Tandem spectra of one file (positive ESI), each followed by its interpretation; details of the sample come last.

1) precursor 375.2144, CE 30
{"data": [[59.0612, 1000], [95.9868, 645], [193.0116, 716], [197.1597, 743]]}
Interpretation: Ion formula C17H36KO6+; adduct and structure open. This ion alone may not settle the call. Much of the strong signal is not assigned to this ion. tR 12.6 min.

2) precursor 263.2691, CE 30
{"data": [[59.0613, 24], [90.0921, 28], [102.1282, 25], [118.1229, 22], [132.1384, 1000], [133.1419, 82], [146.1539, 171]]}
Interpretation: Ion C14H35N2O2+, likely [2M+H]+ of C7H17NO; structure open. Likely class: Organonitrogen compounds. This ion alone may not settle the call. tR 12.7 min.
Peak assignments: 146.1539 C8H20NO+ (loss of C6H15NO); 132.1384 C7H18NO+ (loss of C7H17NO)

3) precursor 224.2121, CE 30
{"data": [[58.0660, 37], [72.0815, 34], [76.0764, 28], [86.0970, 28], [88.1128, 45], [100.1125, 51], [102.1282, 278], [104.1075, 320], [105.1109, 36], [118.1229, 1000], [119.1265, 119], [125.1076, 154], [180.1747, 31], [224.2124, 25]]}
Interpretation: Ion formula C13H26N3+; adduct and structure open. This ion alone may not settle the call. Much of the strong signal is not assigned to this ion. tR 12.7 min.

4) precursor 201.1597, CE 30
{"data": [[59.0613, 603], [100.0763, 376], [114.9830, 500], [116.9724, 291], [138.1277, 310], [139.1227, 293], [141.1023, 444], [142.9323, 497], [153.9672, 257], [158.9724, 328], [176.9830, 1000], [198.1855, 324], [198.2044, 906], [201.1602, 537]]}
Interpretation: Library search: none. No confident formula. Fragments with one fitting formula: 141.1023 C7H13N2O+, 138.1277 C9H16N+, 100.0763 C5H10NO+. tR 12.7 min.

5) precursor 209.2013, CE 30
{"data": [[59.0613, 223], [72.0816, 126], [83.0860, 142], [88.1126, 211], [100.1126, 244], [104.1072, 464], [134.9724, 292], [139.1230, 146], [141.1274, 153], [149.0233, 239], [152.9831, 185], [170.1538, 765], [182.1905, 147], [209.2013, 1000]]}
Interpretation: Tentative composition C13H25N2+. This spectrum alone may not be enough to confirm it. tR 12.7 min.

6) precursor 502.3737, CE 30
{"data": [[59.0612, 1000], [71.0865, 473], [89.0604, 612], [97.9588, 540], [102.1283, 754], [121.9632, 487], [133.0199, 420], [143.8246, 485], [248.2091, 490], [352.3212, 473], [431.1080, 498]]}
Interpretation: Tentative composition C27H52NO7+. Much of the strong signal is not assigned to this ion. tR 12.7 min.

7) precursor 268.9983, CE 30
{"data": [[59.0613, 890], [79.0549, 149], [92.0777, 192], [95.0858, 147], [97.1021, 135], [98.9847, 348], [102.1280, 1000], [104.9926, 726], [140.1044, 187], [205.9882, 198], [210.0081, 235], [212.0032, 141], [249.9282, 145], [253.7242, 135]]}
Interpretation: Reads as salt cluster ion (C6H9O6Na4+). This scan alone may not settle the call. tR 12.7 min.

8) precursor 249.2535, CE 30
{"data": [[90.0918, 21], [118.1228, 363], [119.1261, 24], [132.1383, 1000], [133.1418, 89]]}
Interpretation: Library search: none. No confident formula. Fragments with one fitting formula: 132.1383 C7H18NO+, 118.1228 C6H16NO+. tR 12.7 min.

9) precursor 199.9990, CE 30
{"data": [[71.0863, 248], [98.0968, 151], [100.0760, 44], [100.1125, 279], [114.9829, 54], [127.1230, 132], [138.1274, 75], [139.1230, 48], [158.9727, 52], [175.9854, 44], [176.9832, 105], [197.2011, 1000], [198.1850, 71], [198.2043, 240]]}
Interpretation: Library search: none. No confident formula. tR 12.7 min.

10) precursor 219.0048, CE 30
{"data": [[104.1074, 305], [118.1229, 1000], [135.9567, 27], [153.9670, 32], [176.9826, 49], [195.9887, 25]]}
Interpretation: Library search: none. No confident formula. The spectrum may be mixed. tR 12.8 min.

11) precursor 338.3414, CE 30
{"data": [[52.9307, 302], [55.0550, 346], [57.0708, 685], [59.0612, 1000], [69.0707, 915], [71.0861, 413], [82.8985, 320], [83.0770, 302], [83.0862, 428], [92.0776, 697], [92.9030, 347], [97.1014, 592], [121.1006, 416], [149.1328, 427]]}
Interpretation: Ion formula C22H44NO+; adduct and structure open. tR 12.8 min.
Peak assignments: 149.1328 C11H17+ (loss of C11H27NO); 121.1006 C9H13+; 97.1014 C7H13+; 83.0862 C6H11+; 71.0861 C5H11+; 69.0707 C5H9+; 57.0708 C4H9+; 55.0550 C4H7+

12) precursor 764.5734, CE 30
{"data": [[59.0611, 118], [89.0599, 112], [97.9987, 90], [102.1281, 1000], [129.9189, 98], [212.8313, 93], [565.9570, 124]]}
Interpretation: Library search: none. No confident formula. Fragments with one fitting formula: 102.1281 C6H16N+, 89.0599 C4H9O2+, 59.0611 C2H7N2+. tR 12.8 min.

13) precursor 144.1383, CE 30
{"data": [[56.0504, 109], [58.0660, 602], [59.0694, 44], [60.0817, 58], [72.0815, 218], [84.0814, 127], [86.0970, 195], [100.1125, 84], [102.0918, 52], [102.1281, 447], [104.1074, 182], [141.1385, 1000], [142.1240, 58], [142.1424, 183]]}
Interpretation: Ion C8H18NO+, likely [M+H]+ of C8H17NO; structure open. tR 12.8 min.
Peak assignments: 104.1074 C5H14NO+ (loss of C3H4); 102.1281 C6H16N+ (loss of C2H2O); 102.0918 C5H12NO+ (loss of C3H6); 100.1125 C6H14N+ (loss of C2H4O); 86.0970 C5H12N+ (loss of C3H6O); 84.0814 C5H10N+ (loss of C3H8O); 72.0815 C4H10N+ (loss of C4H8O); 60.0817 C3H10N+ (loss of C5H8O); 58.0660 C3H8N+ (loss of C5H10O); 56.0504 C3H6N+ (loss of C5H12O)

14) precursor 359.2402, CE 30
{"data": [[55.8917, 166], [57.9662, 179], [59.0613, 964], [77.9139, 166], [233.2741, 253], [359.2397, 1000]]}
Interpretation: Tentative composition C17H36NaO6+. This ion alone may not settle the call. Much of the strong signal is not assigned to this ion. tR 12.8 min.

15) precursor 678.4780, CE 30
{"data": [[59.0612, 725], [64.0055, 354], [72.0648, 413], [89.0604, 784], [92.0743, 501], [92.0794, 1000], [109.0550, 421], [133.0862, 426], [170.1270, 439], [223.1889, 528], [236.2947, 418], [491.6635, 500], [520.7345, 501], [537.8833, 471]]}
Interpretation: Ion C35H68NO11+, likely [M+NH4]+ of C35H64O11; structure open. Much of the strong signal is not assigned to this ion. tR 12.8 min.

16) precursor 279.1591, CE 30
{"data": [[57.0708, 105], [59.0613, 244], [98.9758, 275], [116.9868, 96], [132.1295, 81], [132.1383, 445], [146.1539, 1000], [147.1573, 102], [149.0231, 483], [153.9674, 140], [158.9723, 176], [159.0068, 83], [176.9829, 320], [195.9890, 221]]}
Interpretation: Ion formula C16H23O4+; adduct and structure open. Much of the strong signal is not assigned to this ion. tR 12.8 min.

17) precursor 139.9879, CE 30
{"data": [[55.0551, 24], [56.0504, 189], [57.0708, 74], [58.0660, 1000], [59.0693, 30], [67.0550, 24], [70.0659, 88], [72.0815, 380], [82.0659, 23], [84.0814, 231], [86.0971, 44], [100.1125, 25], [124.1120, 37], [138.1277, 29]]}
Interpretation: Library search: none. No confident formula. The spectrum may be mixed. tR 12.8 min.

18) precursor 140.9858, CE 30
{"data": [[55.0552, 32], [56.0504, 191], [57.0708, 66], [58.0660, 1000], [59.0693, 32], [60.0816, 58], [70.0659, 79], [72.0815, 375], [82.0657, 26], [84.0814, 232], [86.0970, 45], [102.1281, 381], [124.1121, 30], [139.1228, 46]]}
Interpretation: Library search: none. No confident formula. The spectrum may be mixed. tR 12.8 min.

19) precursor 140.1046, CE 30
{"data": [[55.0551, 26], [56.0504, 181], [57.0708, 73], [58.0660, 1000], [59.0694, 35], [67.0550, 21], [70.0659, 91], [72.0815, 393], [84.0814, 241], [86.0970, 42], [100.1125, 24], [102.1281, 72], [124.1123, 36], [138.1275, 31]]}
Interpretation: Tentative composition C6H15NNaO+. The spectrum may be mixed. tR 12.8 min.
Peak assignments: 86.0970 C5H12N+ (loss of CH3NaO); 84.0814 C5H10N+ (loss of CH5NaO); 72.0815 C4H10N+ (loss of C2H5NaO); 70.0659 C4H8N+ (loss of C2H7NaO); 58.0660 C3H8N+ (loss of C3H7NaO); 57.0708 C4H9+ (loss of C2H6NNaO); 56.0504 C3H6N+ (loss of C3H9NaO)
Chance of each structure for C6H15NO [M+Na]+: N,N-Diethylethanolamine, CCN(CC)CCO 10%; something else 90%

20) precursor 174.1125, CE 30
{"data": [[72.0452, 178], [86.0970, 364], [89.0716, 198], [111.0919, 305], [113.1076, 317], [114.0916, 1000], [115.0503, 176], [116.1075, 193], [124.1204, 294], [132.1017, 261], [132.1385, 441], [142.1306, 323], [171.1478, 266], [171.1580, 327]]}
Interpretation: Ion C8H16NO3+, likely [M+H]+ of C8H15NO3; structure open. Much of the strong signal is not assigned to this ion. tR 12.9 min.

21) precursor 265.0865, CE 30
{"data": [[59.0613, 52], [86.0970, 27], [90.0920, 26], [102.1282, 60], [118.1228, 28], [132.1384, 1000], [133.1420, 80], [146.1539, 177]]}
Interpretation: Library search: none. Candidate ion formulas, none certain: C11H19Cl2N2O+ 0.09. Fragments with one fitting formula: 102.1282 C6H16N+. tR 12.9 min.

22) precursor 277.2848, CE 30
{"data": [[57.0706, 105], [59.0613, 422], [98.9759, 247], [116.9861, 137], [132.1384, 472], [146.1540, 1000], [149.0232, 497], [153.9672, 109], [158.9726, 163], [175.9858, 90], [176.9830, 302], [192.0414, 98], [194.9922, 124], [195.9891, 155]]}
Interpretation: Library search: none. No confident formula. Fragments with one fitting formula: 146.1540 C8H20NO+, 132.1384 C7H18NO+, 57.0706 C4H9+. tR 12.9 min.

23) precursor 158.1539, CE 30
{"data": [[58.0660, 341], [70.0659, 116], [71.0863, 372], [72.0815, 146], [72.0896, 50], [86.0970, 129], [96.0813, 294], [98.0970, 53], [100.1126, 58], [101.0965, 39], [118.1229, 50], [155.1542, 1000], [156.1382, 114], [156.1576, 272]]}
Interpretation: Ion C9H20NO+, likely [M+H]+ of C9H19NO; structure open. tR 12.9 min.
Peak assignments: 118.1229 C6H16NO+ (loss of C3H4); 100.1126 C6H14N+ (loss of C3H6O); 98.0970 C6H12N+ (loss of C3H8O); 96.0813 C6H10N+ (loss of C3H10O); 86.0970 C5H12N+ (loss of C4H8O); 72.0815 C4H10N+ (loss of C5H10O); 71.0863 C5H11+ (loss of C4H9NO); 70.0659 C4H8N+ (loss of C5H12O); 58.0660 C3H8N+ (loss of C6H12O)

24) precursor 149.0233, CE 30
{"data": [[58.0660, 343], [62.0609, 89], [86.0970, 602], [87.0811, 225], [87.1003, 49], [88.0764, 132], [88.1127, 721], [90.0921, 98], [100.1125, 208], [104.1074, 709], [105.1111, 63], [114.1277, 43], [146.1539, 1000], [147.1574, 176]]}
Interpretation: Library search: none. No confident formula. tR 12.9 min.

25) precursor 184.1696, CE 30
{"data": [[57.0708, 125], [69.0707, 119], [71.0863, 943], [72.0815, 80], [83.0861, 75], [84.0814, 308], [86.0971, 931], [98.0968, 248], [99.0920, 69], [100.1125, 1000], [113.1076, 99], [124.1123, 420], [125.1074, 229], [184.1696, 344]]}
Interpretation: Ion C11H22NO+, likely [M+H]+ of C11H21NO; structure open. The spectrum may be mixed. tR 12.9 min.
Peak assignments: 184.1696 C11H22NO+ precursor; 124.1123 C8H14N+ (loss of C3H8O); 100.1125 C6H14N+ (loss of C5H8O); 98.0968 C6H12N+ (loss of C5H10O); 86.0971 C5H12N+ (loss of C6H10O); 84.0814 C5H10N+ (loss of C6H12O); 83.0861 C6H11+ (loss of C5H11NO); 72.0815 C4H10N+ (loss of C7H12O); 71.0863 C5H11+ (loss of C6H11NO); 69.0707 C5H9+ (loss of C6H13NO); 57.0708 C4H9+ (loss of C7H13NO)

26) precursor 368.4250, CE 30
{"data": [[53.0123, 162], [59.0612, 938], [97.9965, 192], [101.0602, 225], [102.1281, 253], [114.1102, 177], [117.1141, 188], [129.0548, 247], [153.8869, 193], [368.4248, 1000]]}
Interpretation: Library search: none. No confident formula. Fragments with one fitting formula: 129.0548 C6H9O3+, 117.1141 C4H13N4+, 102.1281 C6H16N+, 101.0602 C5H9O2+. tR 13.0 min.

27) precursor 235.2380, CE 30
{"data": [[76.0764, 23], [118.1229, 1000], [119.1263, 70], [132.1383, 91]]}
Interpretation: Possibly a dimer of the ion at 118.1229. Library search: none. No confident formula. Fragments with one fitting formula: 132.1383 C7H18NO+, 118.1229 C6H16NO+. tR 13.0 min.

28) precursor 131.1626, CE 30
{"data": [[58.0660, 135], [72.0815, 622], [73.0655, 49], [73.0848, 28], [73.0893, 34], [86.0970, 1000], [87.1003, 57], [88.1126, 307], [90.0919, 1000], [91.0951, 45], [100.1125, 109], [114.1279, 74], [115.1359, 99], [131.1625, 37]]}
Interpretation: Ion formula C8H20N+; adduct and structure open. What was isolated is the M+1 isotope of that ion. tR 13.0 min.

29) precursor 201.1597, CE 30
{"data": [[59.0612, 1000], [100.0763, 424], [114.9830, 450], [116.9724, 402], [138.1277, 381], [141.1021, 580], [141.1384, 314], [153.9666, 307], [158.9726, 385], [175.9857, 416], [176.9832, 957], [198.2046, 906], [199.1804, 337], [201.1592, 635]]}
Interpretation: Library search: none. No confident formula. Losses from the precursor: C2H4O2 to 141.1384. Fragments with one fitting formula: 138.1277 C9H16N+, 100.0763 C5H10NO+. tR 13.0 min.

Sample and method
Source: Homo sapiens
Acquired on: Thermo Q Exactive Orbitrap
Genotype: IFITM3 overexpression
Material: cultured cells
Strain: THP1
Sample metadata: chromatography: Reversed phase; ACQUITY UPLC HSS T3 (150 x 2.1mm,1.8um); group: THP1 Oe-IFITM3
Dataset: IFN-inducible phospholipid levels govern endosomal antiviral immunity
